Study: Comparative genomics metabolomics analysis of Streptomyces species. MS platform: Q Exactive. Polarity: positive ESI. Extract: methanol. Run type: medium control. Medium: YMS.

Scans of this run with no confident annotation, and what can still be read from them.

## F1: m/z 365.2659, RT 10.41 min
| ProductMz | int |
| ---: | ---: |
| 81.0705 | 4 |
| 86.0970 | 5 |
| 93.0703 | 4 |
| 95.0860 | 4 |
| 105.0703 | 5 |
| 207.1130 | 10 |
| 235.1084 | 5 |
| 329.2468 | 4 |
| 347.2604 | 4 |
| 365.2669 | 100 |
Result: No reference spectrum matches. No formula scored well. Fragments with one fitting formula: 105.0703 C8H9+, 95.0860 C7H11+, 93.0703 C7H9+, 86.0970 C5H12N+, 81.0705 C6H9+. Often a marker: 86.0970 (leucine or isoleucine immonium); isomers are possible.

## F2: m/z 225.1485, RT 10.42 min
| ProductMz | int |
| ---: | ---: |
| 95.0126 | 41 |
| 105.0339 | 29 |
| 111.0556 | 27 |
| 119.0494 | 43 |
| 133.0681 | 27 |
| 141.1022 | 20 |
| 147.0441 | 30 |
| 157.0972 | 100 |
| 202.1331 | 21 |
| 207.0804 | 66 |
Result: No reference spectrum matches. No formula scored well. Fragments with one fitting formula: 157.0972 C7H13N2O2+, 95.0126 C5H3O2+.

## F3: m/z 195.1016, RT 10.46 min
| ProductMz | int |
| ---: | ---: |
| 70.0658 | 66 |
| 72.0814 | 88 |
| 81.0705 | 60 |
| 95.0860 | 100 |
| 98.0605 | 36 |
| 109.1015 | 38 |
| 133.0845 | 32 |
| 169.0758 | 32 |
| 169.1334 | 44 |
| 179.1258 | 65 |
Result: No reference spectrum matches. No formula scored well. Mass differences fit C3H2O3 to 109.1015. Fragments with one fitting formula: 109.1015 C8H13+, 95.0860 C7H11+, 81.0705 C6H9+, 72.0814 C4H10N+.

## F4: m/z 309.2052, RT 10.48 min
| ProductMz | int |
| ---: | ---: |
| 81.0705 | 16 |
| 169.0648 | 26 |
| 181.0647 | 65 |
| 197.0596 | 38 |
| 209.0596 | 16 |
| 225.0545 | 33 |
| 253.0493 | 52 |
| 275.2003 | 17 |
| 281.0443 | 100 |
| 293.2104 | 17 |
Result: Composition C18H29O4+; not identified further. A better scan would help confirm this. Some main peaks are unassigned, so the spectrum may be mixed.

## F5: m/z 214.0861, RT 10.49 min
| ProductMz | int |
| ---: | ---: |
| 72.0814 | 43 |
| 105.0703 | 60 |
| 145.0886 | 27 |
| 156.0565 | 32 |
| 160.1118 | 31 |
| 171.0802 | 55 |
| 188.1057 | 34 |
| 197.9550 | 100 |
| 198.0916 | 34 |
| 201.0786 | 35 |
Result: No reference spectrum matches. No formula scored well. Mass differences fit HNCO to 171.0802. Fragments with one fitting formula: 105.0703 C8H9+, 72.0814 C4H10N+.

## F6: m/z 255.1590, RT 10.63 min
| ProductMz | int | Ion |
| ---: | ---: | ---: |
| 95.0861 | 50 | C7H11+ |
| 105.0703 | 100 | C8H9+ |
| 107.0495 | 54 | C7H7O+ |
| 129.0699 | 72 | C10H9+ |
| 131.0856 | 68 | C10H11+ |
| 145.1012 | 88 | C11H13+ |
| 169.1010 | 52 | C13H13+ (CH10O4 lost) |
| 171.1166 | 50 | C13H15+ (CH8O4 lost) |
| 197.1468 | 53 |  |
| 239.1792 | 50 |  |
Result: C14H23O4+; most likely C14H22O4 as [M+H]+. No structure assigned. Confidence 0.89.

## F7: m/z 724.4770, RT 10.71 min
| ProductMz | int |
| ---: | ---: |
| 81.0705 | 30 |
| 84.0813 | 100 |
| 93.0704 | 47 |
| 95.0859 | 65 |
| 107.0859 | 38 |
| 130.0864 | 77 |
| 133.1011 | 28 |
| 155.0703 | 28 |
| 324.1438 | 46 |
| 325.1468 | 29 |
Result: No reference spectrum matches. Candidate ion formulas, none certain: C43H66NO8+ 0.37. Fragments with one fitting formula: 155.0703 C8H11O3+, 133.1011 C10H13+, 130.0864 C6H12NO2+, 107.0859 C8H11+, 95.0859 C7H11+, 93.0704 C7H9+, 84.0813 C5H10N+, 81.0705 C6H9+. Often a marker: 84.0813 (lysine or pipecolate immonium); isomers are possible.

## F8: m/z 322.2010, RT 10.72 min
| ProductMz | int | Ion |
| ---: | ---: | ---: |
| 93.0704 | 41 | C7H9+ |
| 119.0857 | 50 | C9H11+ |
| 120.0890 | 42 |  |
| 145.1012 | 50 | C11H13+ |
| 163.1117 | 49 | C11H15O+ |
| 164.1152 | 60 |  |
| 165.1180 | 47 |  |
| 191.1066 | 48 | C12H15O2+ |
| 192.1101 | 90 |  |
| 193.1124 | 100 |  |
Result: Composition C18H28NO4+; not identified further. Confidence 0.93.

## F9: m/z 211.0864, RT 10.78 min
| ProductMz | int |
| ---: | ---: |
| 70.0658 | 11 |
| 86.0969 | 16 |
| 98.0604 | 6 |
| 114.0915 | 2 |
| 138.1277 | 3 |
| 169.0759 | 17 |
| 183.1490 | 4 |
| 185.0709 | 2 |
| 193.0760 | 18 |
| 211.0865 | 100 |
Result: [M+H]+ of C13H10N2O; best candidate, uncertain: 1-acetyl beta carboline, CC(=O)c1nccc2c1[nH]c1ccccc12.

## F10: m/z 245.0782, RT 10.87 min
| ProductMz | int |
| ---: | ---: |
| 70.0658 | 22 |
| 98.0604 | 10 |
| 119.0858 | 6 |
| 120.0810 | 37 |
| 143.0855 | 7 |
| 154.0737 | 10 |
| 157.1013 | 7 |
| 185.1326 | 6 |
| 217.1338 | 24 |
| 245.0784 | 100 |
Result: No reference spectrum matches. No formula scored well. Fragments with one fitting formula: 143.0855 C11H11+, 119.0858 C9H11+, 98.0604 C5H8NO+.

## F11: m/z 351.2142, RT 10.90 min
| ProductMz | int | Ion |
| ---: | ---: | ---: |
| 79.0549 | 44 | C6H7+ |
| 81.0705 | 100 | C6H9+ |
| 91.0547 | 36 | C7H7+ |
| 93.0704 | 71 | C7H9+ |
| 95.0860 | 89 | C7H11+ |
| 105.0703 | 39 | C8H9+ |
| 107.0859 | 48 | C8H11+ |
| 109.1015 | 44 | C8H13+ |
| 121.1014 | 46 | C9H13+ |
| 135.1168 | 35 | C10H15+ |
Result: Tentative composition C18H32NaO5+. Confidence 0.58.

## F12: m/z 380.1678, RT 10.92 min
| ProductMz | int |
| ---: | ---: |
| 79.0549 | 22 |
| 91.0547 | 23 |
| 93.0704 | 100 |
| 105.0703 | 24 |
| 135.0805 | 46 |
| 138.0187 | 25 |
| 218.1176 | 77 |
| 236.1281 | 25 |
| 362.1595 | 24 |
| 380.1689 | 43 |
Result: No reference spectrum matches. Candidate ion formulas, none certain: C17H27NNaO7+ 0.78. If right, neutral C17H27NO7, [M+Na]+. Under C17H27NNaO7+: fragment formulas: 236.1281 C13H18NO3+, 218.1176 C13H16NO2+, 138.0187 C6H4NO3+, 135.0805 C9H11O+, 105.0703 C8H9+, 93.0704 C7H9+, 91.0547 C7H7+, 79.0549 C6H7+.

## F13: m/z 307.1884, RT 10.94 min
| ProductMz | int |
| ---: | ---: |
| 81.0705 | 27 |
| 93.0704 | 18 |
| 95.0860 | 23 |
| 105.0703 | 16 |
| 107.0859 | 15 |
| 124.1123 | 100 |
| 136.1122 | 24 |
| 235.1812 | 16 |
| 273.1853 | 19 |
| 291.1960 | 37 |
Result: Tentative composition C16H28NaO4+. Another ion of the same compound would help confirm this. Some main peaks are unassigned, so the spectrum may be mixed.

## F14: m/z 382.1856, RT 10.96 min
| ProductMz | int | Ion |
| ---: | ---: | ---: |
| 81.0705 | 27 | C6H9+ |
| 93.0704 | 30 | C7H9+ |
| 95.0860 | 59 | C7H11+ |
| 105.0702 | 30 | C8H9+ |
| 142.0499 | 32 | C6H8NO3+ |
| 191.0702 | 32 | C11H11O3+ |
| 212.0915 | 25 | C10H14NO4+ |
| 238.1439 | 29 | C13H20NO3+ |
| 341.3526 | 100 |  |
| 373.2138 | 47 |  |
Result: Tentative composition C19H28NO7+. Confidence 0.79.

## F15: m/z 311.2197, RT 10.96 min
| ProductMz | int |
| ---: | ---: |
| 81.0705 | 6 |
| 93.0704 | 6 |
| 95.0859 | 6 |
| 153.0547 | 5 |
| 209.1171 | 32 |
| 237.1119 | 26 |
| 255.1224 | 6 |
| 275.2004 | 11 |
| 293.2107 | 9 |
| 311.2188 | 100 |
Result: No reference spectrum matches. No formula scored well. Mass differences fit H2O to 293.2107. Fragments with one fitting formula: 95.0859 C7H11+, 93.0704 C7H9+, 81.0705 C6H9+.

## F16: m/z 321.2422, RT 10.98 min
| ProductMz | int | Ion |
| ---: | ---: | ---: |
| 79.0548 | 10 | C6H7+ |
| 81.0704 | 15 | C6H9+ |
| 93.0703 | 11 | C7H9+ |
| 95.0860 | 17 | C7H11+ |
| 107.0858 | 22 | C8H11+ |
| 119.0857 | 13 | C9H11+ |
| 121.1013 | 11 | C9H13+ |
| 275.2366 | 19 | C19H31O+ (CH2O2 lost) |
| 303.2315 | 100 | C20H31O2+ (H2O lost) |
| 321.2419 | 16 | C20H33O3+ precursor |
Result: [M+H]+ of C20H32O3; a weak lead is 12,15-Epoxy-13,14-dimethyloctadeca-12,14,16-trienoic acid, CC=Cc1oc(CCCCCCCCCCC(=O)O)c(C)c1C or something close to it. Confidence 0.56.
Ranked candidates for C20H32O3 [M+H]+: 12,15-Epoxy-13,14-dimethyloctadeca-12,14,16-trienoic acid, CC=Cc1oc(CCCCCCCCCCC(=O)O)c(C)c1C, p=0.56 | 6-Oxocativic acid, CC1=CC(=O)C2C(C)(C)CCCC2(C)C1CCC(C)CC(=O)O, p=0.06 | none of these, p=0.38

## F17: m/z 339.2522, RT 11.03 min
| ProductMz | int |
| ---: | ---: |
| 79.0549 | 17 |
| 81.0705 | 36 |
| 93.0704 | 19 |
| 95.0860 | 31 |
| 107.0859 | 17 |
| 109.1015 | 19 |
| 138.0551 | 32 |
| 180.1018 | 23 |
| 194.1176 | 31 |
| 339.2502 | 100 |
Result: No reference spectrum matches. No formula scored well. Fragments with one fitting formula: 138.0551 C7H8NO2+, 109.1015 C8H13+, 107.0859 C8H11+, 95.0860 C7H11+, 93.0704 C7H9+, 81.0705 C6H9+, 79.0549 C6H7+.

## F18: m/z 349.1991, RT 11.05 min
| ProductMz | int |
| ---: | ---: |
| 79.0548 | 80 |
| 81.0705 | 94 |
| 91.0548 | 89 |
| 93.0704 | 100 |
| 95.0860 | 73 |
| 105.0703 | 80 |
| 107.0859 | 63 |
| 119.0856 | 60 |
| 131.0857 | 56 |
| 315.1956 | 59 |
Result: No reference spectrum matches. No formula scored well. Fragments with one fitting formula: 131.0857 C10H11+, 119.0856 C9H11+, 107.0859 C8H11+, 105.0703 C8H9+, 95.0860 C7H11+, 93.0704 C7H9+, 91.0548 C7H7+, 81.0705 C6H9+, 79.0548 C6H7+. Often a marker: 91.0548 (benzyl or tropylium); isomers are possible.

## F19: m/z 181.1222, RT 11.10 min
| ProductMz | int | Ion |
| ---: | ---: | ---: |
| 81.0704 | 9 | C6H9+ |
| 93.0703 | 12 | C7H9+ (C4H8O2 lost) |
| 95.0860 | 16 | C7H11+ (C4H6O2 lost) |
| 107.0859 | 14 | C8H11+ (C3H6O2 lost) |
| 111.0807 | 28 | C7H11O+ (C4H6O lost) |
| 116.9721 | 35 |  |
| 121.1014 | 12 | C9H13+ (C2H4O2 lost) |
| 135.1169 | 25 | C10H15+ (CH2O2 lost) |
| 153.1273 | 19 | C10H17O+ (CO lost) |
| 181.1220 | 100 | C11H17O2+ precursor |
Result: C11H17O2+; most likely C11H16O2 as [M+H]+. No structure assigned. Confidence 0.87.

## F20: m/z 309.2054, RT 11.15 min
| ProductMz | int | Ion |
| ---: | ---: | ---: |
| 79.0549 | 37 | C6H7+ |
| 81.0705 | 75 | C6H9+ |
| 93.0704 | 53 | C7H9+ |
| 95.0860 | 89 | C7H11+ |
| 107.0859 | 41 | C8H11+ |
| 109.1016 | 40 | C8H13+ |
| 123.0806 | 66 | C8H11O+ |
| 267.1337 | 67 |  |
| 275.2004 | 100 |  |
| 293.2102 | 71 |  |
Result: Composition C18H29O4+; not identified further. Confidence 0.99.

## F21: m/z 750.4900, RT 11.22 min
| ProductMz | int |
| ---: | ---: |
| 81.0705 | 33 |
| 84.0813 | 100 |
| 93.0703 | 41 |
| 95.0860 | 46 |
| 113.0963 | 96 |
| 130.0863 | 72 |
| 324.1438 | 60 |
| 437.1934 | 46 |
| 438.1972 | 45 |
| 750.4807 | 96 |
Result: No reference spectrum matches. Candidate ion formulas, none certain: C38H73NO11P+ 0.66; C40H68N3O10+ 0.21. If right, neutral C38H72NO11P, [M+H]+. Under C38H73NO11P+: fragments: 437.1934 C19H34O9P+, 324.1438 C16H22NO6+, 130.0863 C6H12NO2+, 113.0963 C7H13O+, 95.0860 C7H11+, 93.0703 C7H9+, 84.0813 C5H10N+, 81.0705 C6H9+.

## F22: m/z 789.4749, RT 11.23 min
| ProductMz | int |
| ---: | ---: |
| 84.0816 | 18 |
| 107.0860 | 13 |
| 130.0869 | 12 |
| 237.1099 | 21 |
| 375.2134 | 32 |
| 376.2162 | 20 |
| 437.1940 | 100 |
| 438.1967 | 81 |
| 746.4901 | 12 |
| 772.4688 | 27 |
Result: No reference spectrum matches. No formula scored well. Fragments with one fitting formula: 130.0869 C6H12NO2+, 107.0860 C8H11+.

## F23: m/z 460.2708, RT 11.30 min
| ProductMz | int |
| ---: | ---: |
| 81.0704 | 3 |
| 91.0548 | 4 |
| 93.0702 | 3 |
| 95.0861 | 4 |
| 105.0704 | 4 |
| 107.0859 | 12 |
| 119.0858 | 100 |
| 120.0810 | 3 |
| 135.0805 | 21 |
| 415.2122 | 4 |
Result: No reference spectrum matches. No formula scored well. Fragments with one fitting formula: 135.0805 C9H11O+, 119.0858 C9H11+, 107.0859 C8H11+.

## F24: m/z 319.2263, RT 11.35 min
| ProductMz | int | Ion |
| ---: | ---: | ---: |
| 81.0705 | 50 | C6H9+ |
| 93.0704 | 43 | C7H9+ |
| 95.0860 | 44 | C7H11+ |
| 105.0703 | 38 | C8H9+ |
| 107.0859 | 43 | C8H11+ |
| 135.1169 | 34 | C10H15+ |
| 162.0914 | 54 |  |
| 162.1277 | 75 |  |
| 275.1753 | 83 |  |
| 303.2322 | 100 |  |
Result: C20H31O3+; most likely C20H30O3 as [M+H]+. No structure assigned. Confidence 0.77.

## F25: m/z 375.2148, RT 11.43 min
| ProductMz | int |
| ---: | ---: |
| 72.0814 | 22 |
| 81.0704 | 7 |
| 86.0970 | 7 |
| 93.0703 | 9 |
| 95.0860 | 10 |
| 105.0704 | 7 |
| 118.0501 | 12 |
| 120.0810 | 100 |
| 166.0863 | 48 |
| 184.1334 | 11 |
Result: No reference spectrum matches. No formula scored well. Fragments with one fitting formula: 120.0810 C8H10N+, 118.0501 C4H8NO3+, 105.0704 C8H9+, 95.0860 C7H11+, 93.0703 C7H9+, 86.0970 C5H12N+, 81.0704 C6H9+, 72.0814 C4H10N+. Often a marker: 120.0810 (phenylalanine immonium); isomers are possible.

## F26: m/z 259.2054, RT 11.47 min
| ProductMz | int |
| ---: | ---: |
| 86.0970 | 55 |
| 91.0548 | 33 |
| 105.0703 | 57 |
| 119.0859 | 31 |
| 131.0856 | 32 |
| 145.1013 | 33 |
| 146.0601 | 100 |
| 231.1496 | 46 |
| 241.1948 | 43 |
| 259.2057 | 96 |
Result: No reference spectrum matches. No formula scored well. Mass differences fit H2O to 241.1948. Fragments with one fitting formula: 145.1013 C11H13+, 131.0856 C10H11+, 119.0859 C9H11+, 105.0703 C8H9+, 91.0548 C7H7+. Often a marker: 91.0548 (benzyl or tropylium); isomers are possible.

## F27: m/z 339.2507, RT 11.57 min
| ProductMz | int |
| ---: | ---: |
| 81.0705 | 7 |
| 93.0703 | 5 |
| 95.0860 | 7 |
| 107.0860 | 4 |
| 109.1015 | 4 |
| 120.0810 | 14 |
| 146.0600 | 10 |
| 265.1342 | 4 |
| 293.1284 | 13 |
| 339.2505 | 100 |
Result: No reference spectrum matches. No formula scored well. Fragments with one fitting formula: 120.0810 C8H10N+, 109.1015 C8H13+, 107.0860 C8H11+, 95.0860 C7H11+, 93.0703 C7H9+, 81.0705 C6H9+. Often a marker: 120.0810 (phenylalanine immonium); isomers are possible.

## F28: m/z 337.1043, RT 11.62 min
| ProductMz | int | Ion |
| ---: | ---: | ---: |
| 81.0705 | 5 | C6H9+ |
| 91.0547 | 2 | C7H7+ |
| 93.0703 | 3 | C7H9+ |
| 95.0860 | 3 | C7H11+ |
| 105.0703 | 2 | C8H9+ |
| 119.0857 | 2 | C9H11+ |
| 291.1553 | 3 |  |
| 301.2159 | 2 |  |
| 319.2254 | 2 |  |
| 337.1046 | 100 | C18H18NaO5+ precursor |
Result: Tentative composition C18H18NaO5+. Confidence 0.69.

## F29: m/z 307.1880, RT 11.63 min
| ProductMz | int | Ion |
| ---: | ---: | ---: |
| 79.0549 | 45 | C6H7+ |
| 81.0704 | 85 | C6H9+ |
| 91.0547 | 48 | C7H7+ |
| 93.0704 | 69 | C7H9+ |
| 95.0860 | 95 | C7H11+ |
| 105.0703 | 38 | C8H9+ |
| 107.0859 | 42 | C8H11+ |
| 109.1015 | 54 | C8H13+ |
| 121.1014 | 43 | C9H13+ |
| 291.1952 | 100 |  |
Result: C16H28NaO4+; most likely C16H28O4 as [M+Na]+. No structure assigned. A better scan would help confirm this. Confidence 0.75.

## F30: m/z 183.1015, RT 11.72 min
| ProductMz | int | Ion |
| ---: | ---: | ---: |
| 81.0341 | 13 | C5H5O+ |
| 81.0705 | 15 | C6H9+ |
| 95.0860 | 16 | C7H11+ (C3H4O3 lost) |
| 113.9640 | 28 |  |
| 118.9676 | 49 |  |
| 123.0807 | 11 | C8H11O+ (C2H4O2 lost) |
| 131.9744 | 20 |  |
| 141.9834 | 14 |  |
| 165.0911 | 100 | C10H13O2+ (H2O lost) |
| 183.1015 | 39 | C10H15O3+ precursor |
Result: C10H15O3+; most likely C10H14O3 as [M+H]+. No structure assigned. Confidence 0.77.
